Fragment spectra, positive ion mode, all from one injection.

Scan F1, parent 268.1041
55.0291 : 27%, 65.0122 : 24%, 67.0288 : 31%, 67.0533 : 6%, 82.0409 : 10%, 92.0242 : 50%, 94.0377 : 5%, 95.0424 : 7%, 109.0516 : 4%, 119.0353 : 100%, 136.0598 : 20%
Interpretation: [M+H]+ of C10H13N5O4, probably Adenosine, Nc1ncnc2c1ncn2C1OC(CO)C(O)C1O. Class: Purine nucleosides. Estimated probability 0.79. Elutes at 0.4 min.
Structure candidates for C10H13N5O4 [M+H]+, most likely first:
Adenosine, Nc1ncnc2c1ncn2C1OC(CO)C(O)C1O: 0.79
other: 0.21
Peaks:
119.0353: C5H3N4+ loss of C5H11NO4
109.0516: C4H5N4+ loss of C6H9NO4
92.0242: C4H2N3+ loss of C6H12N2O4
67.0533: C5H7+
67.0288: C3H3N2+
65.0122: C3HN2+
55.0291: C2H3N2+

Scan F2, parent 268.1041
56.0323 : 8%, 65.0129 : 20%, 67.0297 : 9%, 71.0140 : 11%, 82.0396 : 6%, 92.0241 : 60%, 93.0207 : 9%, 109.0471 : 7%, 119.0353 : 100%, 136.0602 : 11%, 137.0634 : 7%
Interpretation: [M+H]+ of C10H13N5O4, probably Adenosine, Nc1ncnc2c1ncn2C1OC(CO)C(O)C1O. Class: Purine nucleosides. Estimated probability 0.77. Elutes at 0.4 min.
Structure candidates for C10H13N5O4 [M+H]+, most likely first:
Adenosine, Nc1ncnc2c1ncn2C1OC(CO)C(O)C1O: 0.77
other: 0.23
Peaks:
119.0353: C5H3N4+ loss of C5H11NO4
92.0241: C4H2N3+ loss of C6H12N2O4
82.0396: C3H4N3+ loss of C7H10N2O4
71.0140: C3H3O2+ loss of C7H11N5O2
67.0297: C3H3N2+
65.0129: C3HN2+

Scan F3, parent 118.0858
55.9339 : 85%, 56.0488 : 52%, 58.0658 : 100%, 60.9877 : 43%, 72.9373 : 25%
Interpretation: Ion formula C5H12NO2+; adduct and structure open. Some main peaks are unassigned, so the spectrum may be mixed. Elutes at 0.1 min.

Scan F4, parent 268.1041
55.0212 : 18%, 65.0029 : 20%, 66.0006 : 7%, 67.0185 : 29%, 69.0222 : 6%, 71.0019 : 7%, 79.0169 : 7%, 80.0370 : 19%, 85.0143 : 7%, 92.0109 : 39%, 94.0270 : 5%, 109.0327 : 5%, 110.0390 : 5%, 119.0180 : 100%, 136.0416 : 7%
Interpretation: [M+H]+ of C10H13N5O4, probably Adenosine, Nc1ncnc2c1ncn2C1OC(CO)C(O)C1O. Class: Purine nucleosides. This scan alone may not settle the call. Estimated probability 0.74. Elutes at 0.4 min.
Structure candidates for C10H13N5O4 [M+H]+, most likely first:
Adenosine, Nc1ncnc2c1ncn2C1OC(CO)C(O)C1O: 0.74
other: 0.26
Peaks:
79.0169: C5H3O+ loss of C5H11N5O3
67.0185: C4H3O+
65.0029: C4HO+

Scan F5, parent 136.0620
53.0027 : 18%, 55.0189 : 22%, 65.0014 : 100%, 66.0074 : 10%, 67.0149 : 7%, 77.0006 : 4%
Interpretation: Tentative composition C5H6N5+. This scan alone may not settle the call. Some main peaks are unassigned, so the spectrum may be mixed. Elutes at 0.5 min.

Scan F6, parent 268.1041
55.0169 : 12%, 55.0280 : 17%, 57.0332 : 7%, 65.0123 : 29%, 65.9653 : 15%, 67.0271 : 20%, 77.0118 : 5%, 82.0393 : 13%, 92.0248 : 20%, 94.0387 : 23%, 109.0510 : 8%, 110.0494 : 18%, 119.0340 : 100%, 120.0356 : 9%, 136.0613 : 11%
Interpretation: [M+H]+ of C10H13N5O4, probably Adenosine, Nc1ncnc2c1ncn2C1OC(CO)C(O)C1O. Class: Purine nucleosides. Estimated probability 0.78. Elutes at 0.4 min.
Structure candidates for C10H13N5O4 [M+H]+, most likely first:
Adenosine, Nc1ncnc2c1ncn2C1OC(CO)C(O)C1O: 0.78
other: 0.22
Peaks:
136.0613: C5H6N5+ protonated adenine
109.0510: C4H5N4+ loss of C6H9NO4
94.0387: C4H4N3+ loss of C6H10N2O4
92.0248: C4H2N3+ loss of C6H12N2O4
82.0393: C3H4N3+ loss of C7H10N2O4
77.0118: C4HN2+ loss of C6H13N3O4
65.0123: C3HN2+
57.0332: C3H5O+
55.0280: C2H3N2+
55.0169: C3H3O+

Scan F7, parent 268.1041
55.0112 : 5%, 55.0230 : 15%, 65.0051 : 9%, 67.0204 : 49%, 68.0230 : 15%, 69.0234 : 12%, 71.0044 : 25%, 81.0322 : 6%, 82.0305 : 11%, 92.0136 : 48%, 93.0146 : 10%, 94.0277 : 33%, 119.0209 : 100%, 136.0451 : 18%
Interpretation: [M+H]+ of C10H13N5O4, probably Adenosine, Nc1ncnc2c1ncn2C1OC(CO)C(O)C1O. Class: Purine nucleosides. This scan alone may not settle the call. Estimated probability 0.74. Elutes at 0.4 min.
Structure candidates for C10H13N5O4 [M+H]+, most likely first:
Adenosine, Nc1ncnc2c1ncn2C1OC(CO)C(O)C1O: 0.74
other: 0.26
Peaks:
94.0277: C5H4NO+ loss of C5H10N4O3
81.0322: C5H5O+ loss of C5H9N5O3

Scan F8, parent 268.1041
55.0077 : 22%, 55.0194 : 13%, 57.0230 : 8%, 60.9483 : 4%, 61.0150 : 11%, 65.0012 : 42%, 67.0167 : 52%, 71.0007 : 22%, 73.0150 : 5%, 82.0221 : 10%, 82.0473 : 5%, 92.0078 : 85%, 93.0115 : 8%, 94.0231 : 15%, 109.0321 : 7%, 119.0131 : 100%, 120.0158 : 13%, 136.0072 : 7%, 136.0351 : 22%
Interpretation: [M+H]+ of C10H13N5O4, probably Adenosine, Nc1ncnc2c1ncn2C1OC(CO)C(O)C1O. This scan alone may not settle the call. Estimated probability 0.74. Elutes at 0.3 min.
Structure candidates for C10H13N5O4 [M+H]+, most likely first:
Adenosine, Nc1ncnc2c1ncn2C1OC(CO)C(O)C1O: 0.74
other: 0.26
Peaks:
67.0167: C4H3O+
65.0012: C4HO+

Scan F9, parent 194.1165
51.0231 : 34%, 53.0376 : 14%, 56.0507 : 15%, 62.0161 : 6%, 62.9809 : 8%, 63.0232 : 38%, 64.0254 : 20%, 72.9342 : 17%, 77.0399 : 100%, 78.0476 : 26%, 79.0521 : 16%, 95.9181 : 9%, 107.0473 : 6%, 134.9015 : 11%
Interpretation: Likely formula C11H15NO2 ([M+H]+, ion C11H16NO2+). Estimated probability 0.89. Elutes at 0.3 min.
Structure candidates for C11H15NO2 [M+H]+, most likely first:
3,4-Methylenedioxy-N-methylamphetamine (MDMA), CNC(C)Cc1ccc2c(c1)OCO2: 0.21
other: 0.79
Peaks:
107.0473: C7H7O+ loss of C4H9NO
77.0399: C6H5+ loss of C5H11NO2
63.0232: C5H3+ loss of C6H13NO2
56.0507: C3H6N+ loss of C8H10O2
53.0376: C4H5+ loss of C7H11NO2
51.0231: C4H3+ loss of C7H13NO2

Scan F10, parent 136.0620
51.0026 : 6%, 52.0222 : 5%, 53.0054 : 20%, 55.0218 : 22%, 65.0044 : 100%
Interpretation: Tentative composition C5H6N5+. This scan alone may not settle the call. Some main peaks are unassigned, so the spectrum may be mixed. Elutes at 0.5 min.

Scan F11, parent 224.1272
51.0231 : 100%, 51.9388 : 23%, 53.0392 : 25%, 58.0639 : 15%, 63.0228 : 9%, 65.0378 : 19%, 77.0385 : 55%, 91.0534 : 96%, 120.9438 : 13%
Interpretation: Ion formula C12H18NO3+; adduct and structure open. This scan alone may not settle the call. Estimated probability 0.98. Elutes at 0.2 min.
Peaks:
91.0534: C7H7+ loss of C5H11NO3
77.0385: C6H5+ loss of C6H13NO3
65.0378: C5H5+ loss of C7H13NO3
63.0228: C5H3+ loss of C7H15NO3
58.0639: C3H8N+ loss of C9H10O3
53.0392: C4H5+ loss of C8H13NO3
51.0231: C4H3+ loss of C8H15NO3

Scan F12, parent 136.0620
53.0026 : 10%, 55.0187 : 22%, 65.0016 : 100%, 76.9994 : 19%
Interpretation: Tentative composition C5H6N5+. This scan alone may not settle the call. Some main peaks are unassigned, so the spectrum may be mixed. Elutes at 0.3 min.

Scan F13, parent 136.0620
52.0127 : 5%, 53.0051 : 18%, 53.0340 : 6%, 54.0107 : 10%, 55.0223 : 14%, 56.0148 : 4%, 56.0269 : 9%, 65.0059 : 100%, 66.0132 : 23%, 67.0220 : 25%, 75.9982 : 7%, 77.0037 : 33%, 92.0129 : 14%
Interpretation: Tentative composition C5H6N5+. This scan alone may not settle the call. Some main peaks are unassigned, so the spectrum may be mixed. Elutes at 0.4 min.

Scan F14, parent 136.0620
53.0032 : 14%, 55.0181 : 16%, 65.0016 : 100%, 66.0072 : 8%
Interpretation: Tentative composition C5H6N5+. This scan alone may not settle the call. Some main peaks are unassigned, so the spectrum may be mixed. Elutes at 0.5 min.

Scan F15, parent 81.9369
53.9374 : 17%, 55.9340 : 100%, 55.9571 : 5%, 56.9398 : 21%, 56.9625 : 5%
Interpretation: Reads as inorganic or metal-containing ion. Estimated probability 0.80. Elutes at 0.2 min.

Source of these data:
Organism or sample type: Antarctic bacteria
Mass spectrometer: Agilent QTOF
Preparation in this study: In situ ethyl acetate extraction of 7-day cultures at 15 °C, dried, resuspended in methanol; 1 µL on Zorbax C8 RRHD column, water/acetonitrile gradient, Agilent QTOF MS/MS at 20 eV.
Medium: YES
Data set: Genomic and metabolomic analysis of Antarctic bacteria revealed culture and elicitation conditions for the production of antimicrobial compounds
